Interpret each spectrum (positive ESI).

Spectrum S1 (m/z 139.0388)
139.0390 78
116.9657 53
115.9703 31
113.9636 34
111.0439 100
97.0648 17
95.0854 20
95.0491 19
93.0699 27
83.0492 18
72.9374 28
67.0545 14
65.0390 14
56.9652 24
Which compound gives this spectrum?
Likely formula C7H6O3 ([M+H]+, ion C7H7O3+). RT = 85 s

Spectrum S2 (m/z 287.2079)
287.2067 100 precursor
275.3097 6
228.1586 9 C12H22NO3+ loss of CH5N3
203.1505 16 C8H19N4O2+ loss of C5H8O
200.1282 27 C10H18NO3+ loss of C3H9N3
130.0860 34 C6H12NO2+
116.0703 10 C5H10NO2+
115.0864 12 C5H11N2O+
84.0809 15 C5H10N+
71.0858 25 C5H11+
71.0605 8 C3H7N2+
70.0653 11 C4H8N+
Best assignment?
Likely formula C13H26N4O3 ([M+H]+, ion C13H27N4O3+). A better scan would help confirm this. (p = 0.77). RT = 86 s

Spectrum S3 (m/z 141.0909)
141.0907 18 precursor
131.9738 19
123.0803 28 C8H11O+ loss of H2O
117.9662 26
116.9658 13
113.9635 52
97.0649 51 C6H9O+ loss of C2H4O
95.0854 62 C7H11+ loss of CH2O2
95.0492 100 C6H7O+ loss of C2H6O
90.9477 16
85.0285 28 C4H5O2+ loss of C4H8
81.0700 51 C6H9+ loss of C2H4O2
72.9374 27
67.0545 20 C5H7+ loss of C3H6O2
Annotation?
Likely formula C8H12O2 ([M+H]+, ion C8H13O2+). (p = 0.73). RT = 87 s

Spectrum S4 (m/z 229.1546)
229.1545 100 precursor
200.8507 4
142.0860 15 C7H12NO2+ loss of C4H9NO
135.8725 4
112.0095 4
76.0462 3
70.0654 13 C4H8N+
59.9821 4
58.0653 3 C3H8N+
What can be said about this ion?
Likely formula C11H20N2O3 ([M+H]+, ion C11H21N2O3+). (p = 0.83). RT = 87 s.
Chance of each structure for C11H20N2O3 [M+H]+: CC(C)NC(=O)C1CCCN1C(=O)C(C)O, p=0.10; other, p=0.90

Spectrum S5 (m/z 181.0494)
181.0494 100 precursor
171.0649 13
166.0626 13
163.0755 22
161.0648 10
135.0802 30
123.0441 11 C7H7O2+ loss of C2H2O2
121.0651 32
111.0439 12 C6H7O2+ loss of C3H2O2
107.0853 14
99.0440 18 C5H7O2+ loss of C4H2O2
95.0492 13 C6H7O+ loss of C3H2O3
93.0696 28 C7H9+ loss of C2O4
91.0544 17 C7H7+ loss of C2H2O4
Which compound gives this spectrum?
Likely Syringic acid, COc1cc(C(=O)O)cc(OC)c1O or a close isomer (C9H10O5, [M+H-H2O]+). (p = 0.78). RT = 88 s.
Chance of each structure for C9H10O5 [M+H-H2O]+: Syringic acid, COc1cc(C(=O)O)cc(OC)c1O, p=0.48; 3-Hydroxy-4,5-dimethoxybenzoic acid, COc1cc(C(=O)O)cc(O)c1OC, p=0.04; other, p=0.48

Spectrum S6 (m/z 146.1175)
146.1174 100 precursor
128.1435 7
124.0149 12
123.0225 8
122.0189 8
119.0856 19
118.0650 9
105.0978 3
91.0542 5
87.0441 83 C4H7O2+ loss of C3H9N
81.9501 4
62.0605 6 C2H8NO+ loss of C5H8O
60.0812 38 C3H10N+ loss of C4H6O2
58.0656 4 C3H8N+ loss of C4H8O2
What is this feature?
Ion formula probably C7H16NO2+. This ion alone may not settle the call. (p = 0.82). RT = 88 s

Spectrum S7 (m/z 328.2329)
328.2329 5 precursor
283.1752 73 C12H27O7+ loss of C2H7N
272.7244 4
177.1118 16 C8H17O4+
133.0858 69 C6H13O3+
89.0597 100 C4H9O2+
Annotation?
Tentatively CCOCCOCCOCCOCCOCCOCCO (C14H30O7, [M+NH4]+). (p = 0.63). RT = 89 s.
Chance of each structure for C14H30O7 [M+NH4]+: CCOCCOCCOCCOCCOCCOCCO, p=0.63; other, p=0.37

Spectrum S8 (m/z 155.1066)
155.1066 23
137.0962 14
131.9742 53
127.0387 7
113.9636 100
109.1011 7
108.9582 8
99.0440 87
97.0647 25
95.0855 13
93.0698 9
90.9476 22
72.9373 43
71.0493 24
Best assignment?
Likely formula C9H14O2 ([M+H]+, ion C9H15O2+). Some main peaks are unassigned, so the spectrum may be mixed. RT = 89 s

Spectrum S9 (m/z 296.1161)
296.1166 5 precursor
182.0115 100 C4H8NO5S+
152.0371 11 C4H10NO3S+
137.0791 5
136.0062 32 C3H6NO3S+
108.9954 12 C2H5O3S+
What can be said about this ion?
Likely formula C11H21NO6S ([M+H]+, ion C11H22NO6S+). Class: Carboxylic acids and derivatives. (p = 0.88). RT = 90 s.
Chance of each structure for C11H21NO6S [M+H]+: CCCCCC(=O)CC(NCCS(=O)(=O)O)C(=O)O (in silico), p=0.19; other, p=0.81

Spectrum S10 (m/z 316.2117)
316.2113 100 precursor
216.1230 94 C10H18NO4+
176.0916 24 C7H14NO4+
159.0652 24 C7H11O4+
137.0596 6 C8H9O2+
123.1165 5 C9H15+
115.0388 5 C5H7O3+
102.0913 5 C5H12NO+
99.0439 5 C5H7O2+
85.0648 7 C5H9O+
85.0284 8 C4H5O2+
84.0807 5 C5H10N+
81.0698 4 C6H9+
Best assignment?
Tentatively COC(=O)CCC(=O)OCCN1C(C)(C)CC(O)CC1(C)C (C16H29NO5, [M+H]+). (p = 0.65). RT = 90 s.
Chance of each structure for C16H29NO5 [M+H]+: COC(=O)CCC(=O)OCCN1C(C)(C)CC(O)CC1(C)C, p=0.65; C=C(CC(=O)OC)OOCCN1C(C)(C)CC(O)CC1(C)C, p=0.06; COC(=O)CCC(=O)OCCN1C(C)(C)CCC(O)C1(C)C, p=0.03; other, p=0.26

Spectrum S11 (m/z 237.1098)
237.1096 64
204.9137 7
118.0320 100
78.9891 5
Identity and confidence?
Ion formula probably C11H18NaO4+. This ion alone may not settle the call. Some main peaks are unassigned, so the spectrum may be mixed. RT = 92 s

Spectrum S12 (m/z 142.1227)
131.9742 25
120.0234 11
118.9626 5
116.9660 5
113.9637 45
99.0804 44 C6H11O+ loss of C2H5N
90.9476 15
72.9373 19
71.0858 100 C5H11+ loss of C3H5NO
56.9426 7
What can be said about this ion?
Ion formula probably C8H16NO+. Possibly formed in the source. (p = 0.80). RT = 93 s

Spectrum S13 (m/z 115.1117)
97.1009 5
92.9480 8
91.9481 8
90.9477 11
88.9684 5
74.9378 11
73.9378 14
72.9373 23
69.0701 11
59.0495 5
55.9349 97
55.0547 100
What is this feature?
Composition C7H15O+; not identified further. Possibly formed in the source. Some main peaks are unassigned, so the spectrum may be mixed. RT = 94 s

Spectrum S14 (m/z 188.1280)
142.1225 26 C8H16NO+ loss of CH2O2
129.0908 4 C7H13O2+ loss of C2H5NO
115.1116 37 C7H15O+ loss of C2H3NO2
99.0804 34 C6H11O+ loss of C3H7NO2
97.1011 15 C7H13+ loss of C2H5NO3
74.0239 100 C2H4NO2+
71.0858 18 C5H11+
55.0547 8 C4H7+
Identity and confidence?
Tentatively 2-amino-4-oxononanoic acid, CCCCCC(=O)CC(N)C(=O)O (C9H17NO3, [M+H]+). Class: Carboxylic acids and derivatives. (p = 0.69). RT = 95 s.
Chance of each structure for C9H17NO3 [M+H]+: 2-amino-4-oxononanoic acid, CCCCCC(=O)CC(N)C(=O)O, p=0.69; other, p=0.31

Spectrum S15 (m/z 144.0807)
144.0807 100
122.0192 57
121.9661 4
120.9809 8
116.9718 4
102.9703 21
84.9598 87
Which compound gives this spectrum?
Composition C10H10N+; not identified further. A better scan would help confirm this. Some main peaks are unassigned, so the spectrum may be mixed. RT = 98 s

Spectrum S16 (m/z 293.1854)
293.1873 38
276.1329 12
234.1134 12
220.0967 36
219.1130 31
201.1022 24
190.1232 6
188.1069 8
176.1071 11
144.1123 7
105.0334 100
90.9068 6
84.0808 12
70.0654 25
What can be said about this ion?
Fragments with one fitting formula: 84.0808 C5H10N+, 70.0654 C4H8N+. Candidate ion formulas, none certain: C16H25N2O3+ 0.45. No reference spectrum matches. RT = 101 s

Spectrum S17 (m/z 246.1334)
228.1347 15
182.1296 12
132.0291 100 C4H6NO4+
128.0455 20
116.0455 15
112.1117 6 C7H14N+
104.0345 12 C3H6NO3+
102.0550 13 C4H8NO2+
100.0502 9
99.0804 7 C6H11O+
87.0996 26
86.0965 47 C5H12N+
86.0237 49 C3H4NO2+
85.0285 56 C4H5O2+
Identity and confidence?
Likely formula C11H19NO5 ([M+H]+, ion C11H20NO5+). Class: Carboxylic acids and derivatives. (p = 0.80). RT = 101 s.
Chance of each structure for C11H19NO5 [M+H]+: CCCCCC(=O)CC(NCC(=O)O)C(=O)O (in silico), p=0.12; other, p=0.88

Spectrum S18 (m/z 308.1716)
308.1712 100 precursor
263.1138 15 C12H15N4O3+ loss of C2H7N
221.0917 27 C11H13N2O3+ loss of C3H9N3
220.1080 25 C11H14N3O2+ loss of C3H8N2O
202.0975 6 C11H12N3O+
177.1022 24 C10H13N2O+
175.0867 21 C10H11N2O+
174.1024 6 C10H12N3+
135.0551 6 C7H7N2O+
124.0392 14 C6H6NO2+
123.0552 22 C6H7N2O+
112.0870 11 C5H10N3+
105.0450 5 C6H5N2+
70.0653 20 C4H8N+
Annotation?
Likely formula C14H21N5O3 ([M+H]+, ion C14H22N5O3+). (p = 0.86). RT = 106 s.
Chance of each structure for C14H21N5O3 [M+H]+: CN(C)C(=N)NCCCC(NC(=O)c1ccccn1)C(=O)O (in silico), p=0.13; other, p=0.87

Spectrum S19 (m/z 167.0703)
167.0702 100 precursor
149.0956 9
149.0229 4
124.0518 4 C7H8O2+•
123.0440 7 C7H7O2+ loss of C2H4O
121.1018 4
120.9809 4
109.0647 16 C7H9O+ loss of C2H2O2
107.0855 17
102.9702 4
93.0699 5 C7H9+ loss of C2H2O3
84.9597 20
81.0700 5 C6H9+ loss of C3H2O3
79.0545 3 C6H7+ loss of C3H4O3
What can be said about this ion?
Likely formula C9H10O3 ([M+H]+, ion C9H11O3+). (p = 0.81). RT = 114 s

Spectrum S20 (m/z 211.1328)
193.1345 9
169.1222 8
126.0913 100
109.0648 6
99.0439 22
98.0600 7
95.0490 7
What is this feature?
Likely formula C12H18O3 ([M+H]+, ion C12H19O3+). RT = 115 s

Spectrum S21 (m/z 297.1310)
297.1309 45 precursor
238.1428 10
232.9279 4
194.1537 6
109.0648 100 C7H9O+
103.0388 5 C4H7O3+
89.0596 9 C4H9O2+
87.0441 5 C4H7O2+
84.0809 8
81.0700 12 C6H9+
Best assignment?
Ion formula probably C13H22NaO6+. A better scan would help confirm this. (p = 0.77). RT = 116 s

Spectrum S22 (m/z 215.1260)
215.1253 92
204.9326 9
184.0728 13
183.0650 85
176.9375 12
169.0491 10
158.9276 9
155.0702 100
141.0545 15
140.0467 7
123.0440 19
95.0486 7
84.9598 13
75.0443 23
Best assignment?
Reads as inorganic or metal-containing ion. A better scan would help confirm this. (p = 0.78). RT = 116 s

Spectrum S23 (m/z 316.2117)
316.2125 46 precursor
123.1168 20 C9H15+
102.0913 100 C5H12NO+
81.0700 7 C6H9+
62.0605 5 C2H8NO+
What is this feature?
Likely formula C16H29NO5 ([M+H]+, ion C16H30NO5+). (p = 0.90). RT = 117 s.
Chance of each structure for C16H29NO5 [M+H]+: COC(=O)CCC(=O)OCCN1C(C)(C)CC(O)CC1(C)C, p=0.11; CC1(C)CC(OC(=O)CCCC(=O)O)CC(C)(C)N1CCO (in silico), p=0.03; COC(=O)CCC(=O)OC1CC(C)(C)N(CCO)C(C)(C)C1 (in silico), p=0.03; other, p=0.83

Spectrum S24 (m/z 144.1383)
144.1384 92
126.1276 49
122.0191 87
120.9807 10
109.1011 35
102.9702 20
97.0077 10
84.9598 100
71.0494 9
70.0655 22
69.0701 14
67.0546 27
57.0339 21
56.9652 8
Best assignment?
Likely formula C8H17NO ([M+H]+, ion C8H18NO+). RT = 122 s

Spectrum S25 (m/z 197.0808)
197.0806 11 precursor
179.0701 29 C10H11O3+ loss of H2O
151.0389 100 C8H7O3+ loss of C2H6O
125.0596 24 C7H9O2+ loss of C3H4O2
73.0286 26 C3H5O2+
What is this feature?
Tentatively beta-Hydroxypropiovanillone, COc1cc(C(=O)CCO)ccc1O (C10H12O4, [M+H]+). (p = 0.58). RT = 122 s.
Chance of each structure for C10H12O4 [M+H]+: beta-Hydroxypropiovanillone, COc1cc(C(=O)CCO)ccc1O, p=0.58; 3-hydroxy-1-(3-hydroxy-4-methoxyphenyl)propan-1-one, COc1ccc(C(=O)CCO)cc1O, p=0.03; other, p=0.39

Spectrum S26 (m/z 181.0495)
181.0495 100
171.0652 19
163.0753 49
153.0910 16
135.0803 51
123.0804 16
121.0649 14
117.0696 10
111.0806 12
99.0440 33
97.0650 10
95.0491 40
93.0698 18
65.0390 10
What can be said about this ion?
Composition C9H9O4+; not identified further. RT = 122 s

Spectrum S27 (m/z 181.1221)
181.1195 18
171.0651 33
163.0753 100
153.0907 24 C9H13O2+ loss of C2H4
135.0804 88 C9H11O+ loss of C2H6O
123.0804 23 C8H11O+ loss of C3H6O
121.0646 25 C8H9O+ loss of C3H8O
117.0698 20 C9H9+ loss of C2H8O2
111.0805 16 C7H11O+ loss of C4H6O
107.0854 26 C8H11+ loss of C3H6O2
99.0440 63 C5H7O2+ loss of C6H10
95.0491 70 C6H7O+ loss of C5H10O
93.0698 35 C7H9+ loss of C4H8O2
65.0390 16 C5H5+
What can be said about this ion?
Composition C11H17O2+; not identified further. (p = 0.99). RT = 123 s

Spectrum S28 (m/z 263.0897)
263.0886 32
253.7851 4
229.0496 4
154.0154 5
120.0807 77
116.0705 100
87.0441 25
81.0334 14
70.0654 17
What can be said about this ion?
Fragments with one fitting formula: 120.0807 C8H10N+, 116.0705 C5H10NO2+, 87.0441 C4H7O2+, 81.0334 C5H5O+, 70.0654 C4H8N+. Formula: undetermined. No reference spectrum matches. RT = 124 s

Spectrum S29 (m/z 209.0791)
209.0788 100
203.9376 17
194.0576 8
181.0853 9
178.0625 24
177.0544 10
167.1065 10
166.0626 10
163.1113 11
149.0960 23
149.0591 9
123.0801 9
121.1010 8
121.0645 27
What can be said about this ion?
Neutral losses: C2H4O2 to 149.0591. Fragments with one fitting formula: 149.0960 C10H13O+, 123.0801 C8H11O+, 121.1010 C9H13+, 121.0645 C8H9O+. Formula: undetermined. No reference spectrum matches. RT = 125 s

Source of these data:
Source given for the study: environmental samples
Mass spectrometer: Q Exactive
Study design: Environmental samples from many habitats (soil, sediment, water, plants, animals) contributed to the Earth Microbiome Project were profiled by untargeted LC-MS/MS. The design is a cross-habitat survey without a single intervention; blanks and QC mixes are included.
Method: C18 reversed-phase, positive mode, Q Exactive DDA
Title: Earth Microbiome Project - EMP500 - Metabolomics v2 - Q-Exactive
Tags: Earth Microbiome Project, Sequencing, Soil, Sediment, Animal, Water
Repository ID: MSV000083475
